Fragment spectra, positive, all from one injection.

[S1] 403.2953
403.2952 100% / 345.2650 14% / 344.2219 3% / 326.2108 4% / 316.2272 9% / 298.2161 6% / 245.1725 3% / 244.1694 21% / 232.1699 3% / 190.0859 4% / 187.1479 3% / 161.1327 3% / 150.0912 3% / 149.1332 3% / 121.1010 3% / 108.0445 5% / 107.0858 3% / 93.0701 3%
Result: Losses from the precursor: C3H9N to 344.2219. Ranked ion formulas (unconfirmed): C24H39N2O3+ (92% of fragment height). Top candidate: [M+H]+ of C24H38N2O3. Under C24H39N2O3+: main product ions: 344.2219 C21H30NO3+, 326.2108 C21H28NO2+, 316.2272 C20H30NO2+, 298.2161 C20H28NO+, 244.1694 C16H22NO+, 232.1699 C15H22NO+, 190.0859 C11H12NO2+, 187.1479 C14H19+, 161.1327 C12H17+, 150.0912 C9H12NO+, 149.1332 C11H17+, 108.0445 C6H6NO+, 107.0858 C8H11+, 93.0701 C7H9+. Retention time: 444 s.

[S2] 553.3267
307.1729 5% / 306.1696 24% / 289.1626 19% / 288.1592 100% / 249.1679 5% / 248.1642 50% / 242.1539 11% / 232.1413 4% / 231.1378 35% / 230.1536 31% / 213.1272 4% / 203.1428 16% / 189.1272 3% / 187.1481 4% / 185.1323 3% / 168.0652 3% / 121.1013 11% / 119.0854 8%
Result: Ion formula probably C32H45N2O6+. Retention time: 447 s.
Peaks:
- 119.0854 C9H11+
- 187.1481 C14H19+
- 203.1428 C14H19O+
- 230.1536 C15H20NO+
- 231.1378 C15H19O2+
- 242.1539 C16H20NO+
- 248.1642 C15H22NO2+
- 288.1592 C17H22NO3+
- 306.1696 C17H24NO4+

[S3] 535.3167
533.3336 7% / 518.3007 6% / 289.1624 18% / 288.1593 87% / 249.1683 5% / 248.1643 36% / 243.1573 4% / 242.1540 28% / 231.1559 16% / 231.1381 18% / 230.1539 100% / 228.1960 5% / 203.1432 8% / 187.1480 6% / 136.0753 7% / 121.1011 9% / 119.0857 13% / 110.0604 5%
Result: Low-mass fragments fit 119.0857 C9H11+. Retention time: 449 s.

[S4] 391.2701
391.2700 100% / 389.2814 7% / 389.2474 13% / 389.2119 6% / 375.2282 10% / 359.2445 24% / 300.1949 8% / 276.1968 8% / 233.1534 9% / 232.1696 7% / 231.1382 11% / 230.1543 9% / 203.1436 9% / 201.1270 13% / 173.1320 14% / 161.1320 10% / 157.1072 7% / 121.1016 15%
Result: Losses from the precursor: CH4O to 359.2445. Low-mass fragments fit 173.1320 C13H17+, 161.1320 C12H17+. Ranked ion formulas (unconfirmed): C21H35N4O3+ (72% of fragment height). Retention time: 450 s.

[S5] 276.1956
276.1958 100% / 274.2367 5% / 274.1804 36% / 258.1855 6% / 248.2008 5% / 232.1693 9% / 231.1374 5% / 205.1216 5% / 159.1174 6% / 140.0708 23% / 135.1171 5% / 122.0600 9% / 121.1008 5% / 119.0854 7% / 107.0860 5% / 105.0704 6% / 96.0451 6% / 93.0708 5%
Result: Composition C17H26NO2+; not identified further. Retention time: 453 s.
Peaks:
- 96.0451 C5H6NO+
- 105.0704 C8H9+
- 107.0860 C8H11+
- 119.0854 C9H11+
- 122.0600 C7H8NO+
- 140.0708 C7H10NO2+
- 159.1174 C12H15+
- 205.1216 C13H17O2+ (C4H9N lost)
- 231.1374 C15H19O2+ (C2H7N lost)
- 232.1693 C15H22NO+ (C2H4O lost)
- 248.2008 C16H26NO+ (CO lost)
- 258.1855 C17H24NO+ (H2O lost)
- 276.1958 C17H26NO2+ (precursor)

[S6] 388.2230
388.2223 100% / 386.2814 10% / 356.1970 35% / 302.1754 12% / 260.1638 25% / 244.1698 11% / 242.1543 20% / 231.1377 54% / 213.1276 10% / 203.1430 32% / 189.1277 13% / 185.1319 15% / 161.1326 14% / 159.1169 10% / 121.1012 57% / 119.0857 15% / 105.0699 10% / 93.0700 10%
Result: Losses from the precursor: CH4O to 356.1970. Low-mass fragments fit 161.1326 C12H17+, 159.1169 C12H15+, 119.0857 C9H11+, 105.0699 C8H9+, 93.0700 C7H9+. Ranked ion formulas (unconfirmed): C21H30N3O4+ (93% of fragment height). Retention time: 453 s.

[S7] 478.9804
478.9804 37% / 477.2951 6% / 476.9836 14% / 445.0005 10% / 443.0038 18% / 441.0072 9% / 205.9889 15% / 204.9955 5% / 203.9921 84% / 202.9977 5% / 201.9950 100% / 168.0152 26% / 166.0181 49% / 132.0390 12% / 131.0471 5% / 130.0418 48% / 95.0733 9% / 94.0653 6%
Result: Losses from the precursor: HCl to 443.0038. Low-mass fragments fit 94.0653 C6H8N+. Retention time: 454 s.

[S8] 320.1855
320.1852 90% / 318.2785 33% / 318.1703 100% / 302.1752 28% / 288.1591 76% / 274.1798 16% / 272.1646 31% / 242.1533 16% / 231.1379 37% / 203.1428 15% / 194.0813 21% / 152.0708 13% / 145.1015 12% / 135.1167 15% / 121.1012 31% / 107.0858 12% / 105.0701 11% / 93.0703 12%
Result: Composition C18H26NO4+; not identified further. Retention time: 454 s.
Peaks:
- 93.0703 C7H9+
- 105.0701 C8H9+
- 107.0858 C8H11+
- 145.1015 C11H13+
- 152.0708 C8H10NO2+
- 194.0813 C10H12NO3+
- 203.1428 C14H19O+
- 231.1379 C15H19O2+ (C3H7NO2 lost)
- 242.1533 C16H20NO+ (C2H6O3 lost)
- 272.1646 C17H22NO2+ (CH4O2 lost)
- 274.1798 C17H24NO2+ (CH2O2 lost)
- 288.1591 C17H22NO3+ (CH4O lost)
- 302.1752 C18H24NO3+ (H2O lost)
- 320.1852 C18H26NO4+ (precursor)

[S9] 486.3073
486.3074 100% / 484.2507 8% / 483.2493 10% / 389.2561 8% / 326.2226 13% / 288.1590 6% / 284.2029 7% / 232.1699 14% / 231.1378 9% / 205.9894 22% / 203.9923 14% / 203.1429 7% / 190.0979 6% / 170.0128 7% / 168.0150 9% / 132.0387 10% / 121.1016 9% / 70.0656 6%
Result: Low-mass fragments fit 70.0656 C4H8N+. Retention time: 454 s.

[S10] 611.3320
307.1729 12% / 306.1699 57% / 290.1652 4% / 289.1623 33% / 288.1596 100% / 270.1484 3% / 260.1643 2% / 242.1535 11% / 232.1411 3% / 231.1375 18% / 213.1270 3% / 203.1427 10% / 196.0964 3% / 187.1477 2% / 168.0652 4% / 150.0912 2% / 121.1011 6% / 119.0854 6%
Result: Ion formula probably C34H47N2O8+. Retention time: 456 s.
Peaks:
- 119.0854 C9H11+
- 168.0652 C8H10NO3+
- 203.1427 C14H19O+
- 231.1375 C15H19O2+
- 242.1535 C16H20NO+
- 288.1596 C17H22NO3+
- 306.1699 C17H24NO4+

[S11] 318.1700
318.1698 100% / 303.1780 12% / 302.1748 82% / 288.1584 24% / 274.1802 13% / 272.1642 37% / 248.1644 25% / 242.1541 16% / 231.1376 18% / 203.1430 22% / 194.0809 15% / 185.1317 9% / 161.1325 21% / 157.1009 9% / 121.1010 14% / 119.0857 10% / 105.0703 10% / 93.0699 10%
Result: Ion formula probably C18H24NO4+. Retention time: 456 s.
Peaks:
- 93.0699 C7H9+
- 105.0703 C8H9+
- 119.0857 C9H11+
- 157.1009 C12H13+
- 161.1325 C12H17+
- 185.1317 C14H17+
- 194.0809 C10H12NO3+
- 203.1430 C14H19O+
- 231.1376 C15H19O2+ (C3H5NO2 lost)
- 242.1541 C16H20NO+ (C2H4O3 lost)
- 248.1644 C15H22NO2+ (C3H2O2 lost)
- 272.1642 C17H22NO2+ (CH2O2 lost)
- 274.1802 C17H24NO2+ (CO2 lost)
- 288.1584 C17H22NO3+ (CH2O lost)
- 318.1698 C18H24NO4+ (precursor)

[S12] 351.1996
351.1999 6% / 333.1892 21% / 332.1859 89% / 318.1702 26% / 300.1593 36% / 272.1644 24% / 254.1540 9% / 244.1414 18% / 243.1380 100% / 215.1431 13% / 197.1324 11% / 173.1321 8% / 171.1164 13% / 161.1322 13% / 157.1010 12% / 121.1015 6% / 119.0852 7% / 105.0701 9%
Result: Low-mass fragments fit 173.1321 C13H17+, 171.1164 C13H15+, 161.1322 C12H17+, 157.1010 C12H13+, 119.0852 C9H11+, 105.0701 C8H9+. Retention time: 458 s.

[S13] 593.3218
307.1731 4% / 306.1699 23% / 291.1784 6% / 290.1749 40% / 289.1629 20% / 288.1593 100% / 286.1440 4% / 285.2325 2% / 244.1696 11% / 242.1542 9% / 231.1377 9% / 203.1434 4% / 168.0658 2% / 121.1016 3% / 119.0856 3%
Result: Ion formula probably C34H45N2O7+. Retention time: 458 s.
Peaks:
- 231.1377 C15H19O2+
- 242.1542 C16H20NO+
- 244.1696 C16H22NO+
- 288.1593 C17H22NO3+
- 290.1749 C17H24NO3+
- 306.1699 C17H24NO4+

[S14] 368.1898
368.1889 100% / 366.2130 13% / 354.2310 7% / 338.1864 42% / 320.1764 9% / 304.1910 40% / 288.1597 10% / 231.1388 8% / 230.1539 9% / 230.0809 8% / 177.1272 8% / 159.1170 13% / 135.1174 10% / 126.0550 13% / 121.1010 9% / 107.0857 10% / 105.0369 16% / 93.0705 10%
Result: Low-mass fragments fit 159.1170 C12H15+, 126.0550 C6H8NO2+, 107.0857 C8H11+, 93.0705 C7H9+. Retention time: 459 s.

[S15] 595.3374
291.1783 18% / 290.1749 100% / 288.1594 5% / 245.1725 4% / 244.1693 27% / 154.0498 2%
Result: Ranked ion formulas (unconfirmed): C34H47N2O7+ (93% of fragment height). Retention time: 461 s.

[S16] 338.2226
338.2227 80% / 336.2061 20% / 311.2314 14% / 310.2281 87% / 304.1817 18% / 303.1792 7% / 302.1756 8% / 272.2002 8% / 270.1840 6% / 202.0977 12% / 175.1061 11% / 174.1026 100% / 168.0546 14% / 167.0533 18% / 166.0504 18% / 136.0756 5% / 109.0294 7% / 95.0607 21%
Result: Ion formula probably C21H28N3O+. Retention time: 465 s.
Peaks:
- 95.0607 C5H7N2+
- 136.0756 C8H10NO+
- 168.0546 C10H6N3+
- 174.1026 C10H12N3+
- 202.0977 C11H12N3O+
- 270.1840 C18H24NO+ (C3H4N2 lost)
- 272.2002 C18H26NO+ (C3H2N2 lost)
- 304.1817 C20H22N3+ (CH6O lost)
- 310.2281 C20H28N3+ (CO lost)
- 338.2227 C21H28N3O+ (precursor)
Possible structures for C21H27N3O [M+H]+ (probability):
- CCn1c(=N)n(CC(=O)C23CC4CC(CC(C4)C2)C3)c2ccccc21, p=0.48
- other, p=0.52

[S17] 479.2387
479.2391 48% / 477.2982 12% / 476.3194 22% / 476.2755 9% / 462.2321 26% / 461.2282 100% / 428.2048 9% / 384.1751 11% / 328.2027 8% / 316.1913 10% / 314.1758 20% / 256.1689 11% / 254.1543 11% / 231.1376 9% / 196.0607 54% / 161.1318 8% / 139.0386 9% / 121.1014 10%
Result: Losses from the precursor: H2O to 461.2282. Ranked ion formulas (unconfirmed): C24H35N2O8+ (71% of fragment height). Top candidate: [M+H]+ of C24H34N2O8. Under C24H35N2O8+: peaks explained: 461.2282 C24H33N2O7+, 316.1913 C19H26NO3+, 314.1758 C19H24NO3+, 256.1689 C17H22NO+, 254.1543 C17H20NO+, 231.1376 C15H19O2+, 196.0607 C9H10NO4+, 161.1318 C12H17+, 139.0386 C7H7O3+. Retention time: 466 s.

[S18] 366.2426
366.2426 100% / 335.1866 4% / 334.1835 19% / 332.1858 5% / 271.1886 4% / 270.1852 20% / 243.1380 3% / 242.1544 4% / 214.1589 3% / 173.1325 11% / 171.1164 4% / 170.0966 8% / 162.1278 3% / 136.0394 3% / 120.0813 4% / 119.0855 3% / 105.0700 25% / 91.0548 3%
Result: Ion formula probably C24H32NO2+. Retention time: 467 s.
Peaks:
- 91.0548 C7H7+
- 105.0700 C8H9+
- 119.0855 C9H11+
- 120.0813 C8H10N+
- 136.0394 C7H6NO2+
- 162.1278 C11H16N+
- 170.0966 C12H12N+
- 171.1164 C13H15+
- 173.1325 C13H17+
- 214.1589 C15H20N+
- 242.1544 C16H20NO+
- 243.1380 C16H19O2+
- 270.1852 C18H24NO+ (C6H8O lost)
- 366.2426 C24H32NO2+ (precursor)
Possible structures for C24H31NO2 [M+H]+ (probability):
- COC(=O)C1(C)CCC2C3=C1CCC(C)C3(C)CC1c3ccccc3NC21, p=0.14
- other, p=0.86

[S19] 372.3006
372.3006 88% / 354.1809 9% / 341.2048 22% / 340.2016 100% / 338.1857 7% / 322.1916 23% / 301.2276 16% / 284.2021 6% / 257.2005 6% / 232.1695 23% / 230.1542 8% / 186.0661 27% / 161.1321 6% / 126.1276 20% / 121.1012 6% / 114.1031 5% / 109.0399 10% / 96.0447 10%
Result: Low-mass fragments fit 161.1321 C12H17+, 126.1276 C8H16N+, 109.0399 C5H5N2O+, 96.0447 C5H6NO+. Retention time: 469 s.

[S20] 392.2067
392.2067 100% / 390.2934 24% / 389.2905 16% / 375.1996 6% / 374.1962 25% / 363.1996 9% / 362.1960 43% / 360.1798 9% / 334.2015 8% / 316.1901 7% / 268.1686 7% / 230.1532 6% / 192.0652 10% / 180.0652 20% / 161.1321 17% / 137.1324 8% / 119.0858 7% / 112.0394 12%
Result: C21H30NO6+; most likely C21H29NO6 as [M+H]+. No structure assigned. Retention time: 470 s.
Peaks:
- 112.0394 C5H6NO2+
- 119.0858 C9H11+
- 137.1324 C10H17+
- 161.1321 C12H17+
- 180.0652 C9H10NO3+
- 192.0652 C10H10NO3+
- 230.1532 C15H20NO+
- 268.1686 C18H22NO+
- 316.1901 C19H26NO3+ (C2H4O3 lost)
- 334.2015 C19H28NO4+ (C2H2O2 lost)
- 360.1798 C20H26NO5+ (CH4O lost)
- 362.1960 C20H28NO5+ (CH2O lost)
- 374.1962 C21H28NO5+ (H2O lost)
- 392.2067 C21H30NO6+ (precursor)

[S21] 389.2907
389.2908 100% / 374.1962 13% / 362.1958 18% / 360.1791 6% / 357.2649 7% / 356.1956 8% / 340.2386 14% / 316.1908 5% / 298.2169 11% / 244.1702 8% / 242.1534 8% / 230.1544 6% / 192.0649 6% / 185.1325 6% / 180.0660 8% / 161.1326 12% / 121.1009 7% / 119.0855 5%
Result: Losses from the precursor: CH4O to 357.2649. Low-mass fragments fit 161.1326 C12H17+, 119.0855 C9H11+. Retention time: 471 s.

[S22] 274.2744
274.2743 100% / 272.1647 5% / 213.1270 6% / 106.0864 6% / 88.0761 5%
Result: Ion formula probably C16H36NO2+. Retention time: 475 s.

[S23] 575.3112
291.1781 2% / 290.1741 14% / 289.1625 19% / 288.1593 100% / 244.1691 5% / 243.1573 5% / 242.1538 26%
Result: Ion formula probably C34H43N2O6+. Retention time: 476 s.
Peaks:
- 242.1538 C16H20NO+
- 244.1691 C16H22NO+
- 288.1593 C17H22NO3+
- 290.1741 C17H24NO3+

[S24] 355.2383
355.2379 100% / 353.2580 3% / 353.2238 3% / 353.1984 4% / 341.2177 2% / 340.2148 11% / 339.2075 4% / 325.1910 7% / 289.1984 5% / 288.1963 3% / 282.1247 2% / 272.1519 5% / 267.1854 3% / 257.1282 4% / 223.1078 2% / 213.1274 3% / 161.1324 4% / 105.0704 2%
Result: Low-mass fragments fit 161.1324 C12H17+, 105.0704 C8H9+. Retention time: 476 s.

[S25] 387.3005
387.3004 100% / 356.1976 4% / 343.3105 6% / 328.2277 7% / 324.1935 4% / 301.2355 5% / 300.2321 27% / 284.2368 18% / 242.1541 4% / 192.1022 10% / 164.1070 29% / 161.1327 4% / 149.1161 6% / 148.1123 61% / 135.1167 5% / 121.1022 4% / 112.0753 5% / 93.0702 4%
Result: Losses from the precursor: CO2 to 343.3105, C3H9N to 328.2277. Low-mass fragments fit 164.1070 C10H14NO+, 161.1327 C12H17+, 148.1123 C10H14N+, 93.0702 C7H9+. Ranked ion formulas (unconfirmed): C24H39N2O2+ (78% of fragment height). Retention time: 476 s.

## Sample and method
Sample origin: Dysidea (sponge)
Preparation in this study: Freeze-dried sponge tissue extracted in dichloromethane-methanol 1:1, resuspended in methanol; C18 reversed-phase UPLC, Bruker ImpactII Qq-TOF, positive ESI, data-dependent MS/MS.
This injection: method: C18 reversed phase, positive ESI, Bruker ImpactII Qq-TOF; setting: Solomon Islands; material: frozen sponge tissue; extract: dichloromethane-methanol (1:1)
Title: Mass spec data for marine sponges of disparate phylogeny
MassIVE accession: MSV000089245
